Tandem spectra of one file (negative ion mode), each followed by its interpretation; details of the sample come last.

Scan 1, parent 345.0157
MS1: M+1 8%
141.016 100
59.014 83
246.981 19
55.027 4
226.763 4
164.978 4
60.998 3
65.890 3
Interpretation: Reads as salt cluster ion (C8H13O9Na4-). Confidence 0.91. RT = 7.6 min Collision energy 35.

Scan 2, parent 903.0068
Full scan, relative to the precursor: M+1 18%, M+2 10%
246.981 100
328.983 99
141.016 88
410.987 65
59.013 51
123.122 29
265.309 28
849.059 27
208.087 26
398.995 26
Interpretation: Reads as salt cluster ion (C20H33O24Na9K-). Confidence 0.76. RT = 7.6 min Collision energy 35.

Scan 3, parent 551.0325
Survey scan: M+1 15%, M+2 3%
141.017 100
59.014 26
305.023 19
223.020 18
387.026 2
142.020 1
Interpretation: Reads as salt cluster ion (C14H21O14Na6-). Confidence 0.94. RT = 7.5 min Collision energy 35.

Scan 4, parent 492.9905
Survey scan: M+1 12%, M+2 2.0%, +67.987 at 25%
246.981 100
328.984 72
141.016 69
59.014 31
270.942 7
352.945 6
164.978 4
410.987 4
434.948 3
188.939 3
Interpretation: Reads as inorganic or metal-containing ion. Confidence 0.80. RT = 7.4 min Collision energy 35.

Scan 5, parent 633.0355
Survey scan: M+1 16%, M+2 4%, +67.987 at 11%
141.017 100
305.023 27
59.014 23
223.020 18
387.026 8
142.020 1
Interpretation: Reads as salt cluster ion (C16H24O16Na7-). Confidence 0.73. RT = 7.4 min Collision energy 35.

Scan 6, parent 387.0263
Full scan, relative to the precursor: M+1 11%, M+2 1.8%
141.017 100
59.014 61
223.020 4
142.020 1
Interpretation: Reads as salt cluster ion (C10H15O10Na4-). Confidence 0.86. RT = 7.4 min Collision energy 35.

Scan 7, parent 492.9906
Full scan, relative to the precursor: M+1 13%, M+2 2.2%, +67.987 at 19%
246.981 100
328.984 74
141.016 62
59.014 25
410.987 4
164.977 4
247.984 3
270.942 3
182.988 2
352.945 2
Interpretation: Reads as inorganic or metal-containing ion. Confidence 0.80. RT = 7.5 min Collision energy 35.

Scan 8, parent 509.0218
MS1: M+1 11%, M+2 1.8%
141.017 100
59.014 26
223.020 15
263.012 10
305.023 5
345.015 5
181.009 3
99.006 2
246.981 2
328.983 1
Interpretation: Reads as salt cluster ion (C12H19O13Na6-). Confidence 0.65. RT = 7.4 min Collision energy 35.

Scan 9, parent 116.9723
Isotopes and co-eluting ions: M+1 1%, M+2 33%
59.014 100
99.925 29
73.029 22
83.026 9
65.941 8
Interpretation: Formula: undetermined. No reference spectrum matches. RT = 7.6 min Collision energy 35.

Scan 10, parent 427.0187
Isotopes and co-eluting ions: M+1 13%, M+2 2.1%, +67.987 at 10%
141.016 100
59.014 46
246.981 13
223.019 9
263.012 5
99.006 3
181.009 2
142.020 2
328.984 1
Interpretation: Reads as salt cluster ion (C10H16O11Na5-). Confidence 0.88. RT = 7.5 min Collision energy 35.

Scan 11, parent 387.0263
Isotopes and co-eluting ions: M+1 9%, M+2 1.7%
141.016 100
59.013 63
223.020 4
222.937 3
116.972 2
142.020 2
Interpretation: Reads as salt cluster ion (C10H15O10Na4-). Confidence 0.86. RT = 7.6 min Collision energy 35.

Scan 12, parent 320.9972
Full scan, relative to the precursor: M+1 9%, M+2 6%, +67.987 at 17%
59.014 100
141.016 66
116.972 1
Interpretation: Reads as salt cluster ion (C8H12O8Na2K-). Confidence 0.97. RT = 7.5 min Collision energy 35.

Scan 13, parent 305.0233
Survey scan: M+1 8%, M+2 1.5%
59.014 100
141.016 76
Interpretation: Reads as salt cluster ion (C8H12O8Na3-). Confidence 0.97. RT = 7.6 min Collision energy 35.

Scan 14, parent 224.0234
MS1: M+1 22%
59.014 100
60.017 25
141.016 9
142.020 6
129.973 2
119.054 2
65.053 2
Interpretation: Formula: undetermined. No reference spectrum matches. RT = 7.6 min Collision energy 35.

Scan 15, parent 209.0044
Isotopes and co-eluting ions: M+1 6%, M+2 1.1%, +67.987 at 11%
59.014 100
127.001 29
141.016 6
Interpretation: Reads as salt cluster ion (C5H7O6Na2-). Confidence 0.97. RT = 7.5 min Collision energy 35.

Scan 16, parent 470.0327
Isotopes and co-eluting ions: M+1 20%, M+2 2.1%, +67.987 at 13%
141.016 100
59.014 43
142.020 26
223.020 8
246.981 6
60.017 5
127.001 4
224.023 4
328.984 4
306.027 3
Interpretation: Reads as magnesium adduct ion (MgC18H15O12Na-). Confidence 0.59. RT = 7.5 min Collision energy 35.

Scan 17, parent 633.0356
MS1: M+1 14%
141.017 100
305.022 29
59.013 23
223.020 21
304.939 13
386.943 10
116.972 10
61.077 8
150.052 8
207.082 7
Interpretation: Reads as salt cluster ion (C16H24O16Na7-). Confidence 0.83. RT = 7.6 min Collision energy 35.

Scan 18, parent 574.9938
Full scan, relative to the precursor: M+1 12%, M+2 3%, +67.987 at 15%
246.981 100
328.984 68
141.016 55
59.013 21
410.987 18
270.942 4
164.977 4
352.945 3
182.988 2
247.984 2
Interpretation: Reads as inorganic or metal-containing ion. Confidence 0.80. RT = 7.5 min Collision energy 35.

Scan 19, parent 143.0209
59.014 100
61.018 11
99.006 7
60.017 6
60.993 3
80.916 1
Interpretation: Ion formula probably C3H3N4O3-. Confidence 0.58. The spectrum may be mixed. RT = 7.6 min Collision energy 35.

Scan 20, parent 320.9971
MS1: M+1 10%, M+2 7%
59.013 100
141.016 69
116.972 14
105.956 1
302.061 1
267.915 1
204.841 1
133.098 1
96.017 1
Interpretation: Reads as salt cluster ion (C8H12O8Na2K-). Confidence 0.97. RT = 7.6 min Collision energy 35.

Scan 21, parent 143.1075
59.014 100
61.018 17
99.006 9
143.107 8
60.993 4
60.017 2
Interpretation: Ion formula probably C8H15O2-. Confidence 0.62. The spectrum may be mixed. RT = 7.6 min Collision energy 35.
Peak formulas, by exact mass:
  59.014 C2H3O2- (C6H12 lost)
  143.107 C8H15O2- precursor

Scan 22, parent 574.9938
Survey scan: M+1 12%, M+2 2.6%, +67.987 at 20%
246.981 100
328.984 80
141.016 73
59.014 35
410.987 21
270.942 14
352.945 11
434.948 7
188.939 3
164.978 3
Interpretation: Reads as inorganic or metal-containing ion. Confidence 0.80. RT = 7.4 min Collision energy 35.

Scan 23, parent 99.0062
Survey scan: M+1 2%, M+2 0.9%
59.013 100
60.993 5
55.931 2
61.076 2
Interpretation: Reads as salt cluster ion (C2H4O3Na-). This scan alone may not settle the call. Confidence 0.95. RT = 7.6 min Collision energy 35.

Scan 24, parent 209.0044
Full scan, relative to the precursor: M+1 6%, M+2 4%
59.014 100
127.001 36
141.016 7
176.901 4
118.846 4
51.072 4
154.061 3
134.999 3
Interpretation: Reads as salt cluster ion (C5H7O6Na2-). Confidence 0.97. RT = 7.6 min Collision energy 35.

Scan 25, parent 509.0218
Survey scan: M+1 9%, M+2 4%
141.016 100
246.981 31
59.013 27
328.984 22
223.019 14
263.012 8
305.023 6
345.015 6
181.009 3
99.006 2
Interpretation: Reads as salt cluster ion (C12H19O13Na6-). Confidence 0.65. RT = 7.6 min Collision energy 35.

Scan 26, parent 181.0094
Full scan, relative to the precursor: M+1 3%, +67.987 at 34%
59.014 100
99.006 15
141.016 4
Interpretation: Reads as salt cluster ion (C4H7O5Na2-). Confidence 0.97. RT = 7.6 min Collision energy 35.

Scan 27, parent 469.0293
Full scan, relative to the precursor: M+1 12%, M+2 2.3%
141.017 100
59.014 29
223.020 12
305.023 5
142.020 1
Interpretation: Reads as salt cluster ion (C12H18O12Na5-). Confidence 0.92. RT = 7.5 min Collision energy 35.

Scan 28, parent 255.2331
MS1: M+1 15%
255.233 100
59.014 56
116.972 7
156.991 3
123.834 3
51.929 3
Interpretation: C16H31O2-; most likely C16H32O2 as [M-H]-. No structure assigned. Confidence 0.79. RT = 7.6 min Collision energy 35.
Peak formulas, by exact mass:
  59.014 C2H3O2-
  255.233 C16H31O2- precursor
Candidates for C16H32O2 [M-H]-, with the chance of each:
  Palmitic acid, CCCCCCCCCCCCCCCC(=O)O, p=35%
  Tetradecyl acetate, CCCCCCCCCCCCCCOC(C)=O, p=11%
  other, p=54%

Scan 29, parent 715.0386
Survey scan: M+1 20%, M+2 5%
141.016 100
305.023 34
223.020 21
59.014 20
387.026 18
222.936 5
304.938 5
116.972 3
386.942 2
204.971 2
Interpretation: Reads as salt cluster ion (C18H27O18Na8-). Confidence 0.56. RT = 7.5 min Collision energy 35.

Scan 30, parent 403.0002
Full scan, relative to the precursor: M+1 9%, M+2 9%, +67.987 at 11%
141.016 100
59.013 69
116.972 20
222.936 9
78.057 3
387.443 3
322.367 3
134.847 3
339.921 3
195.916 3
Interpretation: Reads as salt cluster ion (C8H15O12PNa3-). Confidence 0.97. RT = 7.6 min Collision energy 35.

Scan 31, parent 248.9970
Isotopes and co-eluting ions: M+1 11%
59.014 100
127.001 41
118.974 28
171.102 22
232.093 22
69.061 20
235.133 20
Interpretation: Formula: undetermined. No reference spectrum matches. RT = 7.6 min Collision energy 35.

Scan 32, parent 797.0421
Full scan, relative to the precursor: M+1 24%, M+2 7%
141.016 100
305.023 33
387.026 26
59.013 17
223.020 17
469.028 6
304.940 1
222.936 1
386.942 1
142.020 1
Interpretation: Reads as salt cluster ion (C20H30O20Na9-). Confidence 0.82. RT = 7.5 min Collision energy 35.

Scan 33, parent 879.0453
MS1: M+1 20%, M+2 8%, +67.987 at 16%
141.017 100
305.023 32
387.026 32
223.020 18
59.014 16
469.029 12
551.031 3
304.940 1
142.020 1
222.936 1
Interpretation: Reads as salt cluster ion (C22H33O22Na10-). Confidence 0.92. RT = 7.4 min Collision energy 35.

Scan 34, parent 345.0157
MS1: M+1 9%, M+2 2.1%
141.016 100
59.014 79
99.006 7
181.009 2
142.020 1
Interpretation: Reads as salt cluster ion (C8H13O9Na4-). Confidence 0.91. RT = 7.5 min Collision energy 35.

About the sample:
Sample origin: Vibrio cholerae
MS platform: Thermo Fusion Orbitrap
Strain: N16961 background
Material: bacterial cells
Method: hilic neg
Sample: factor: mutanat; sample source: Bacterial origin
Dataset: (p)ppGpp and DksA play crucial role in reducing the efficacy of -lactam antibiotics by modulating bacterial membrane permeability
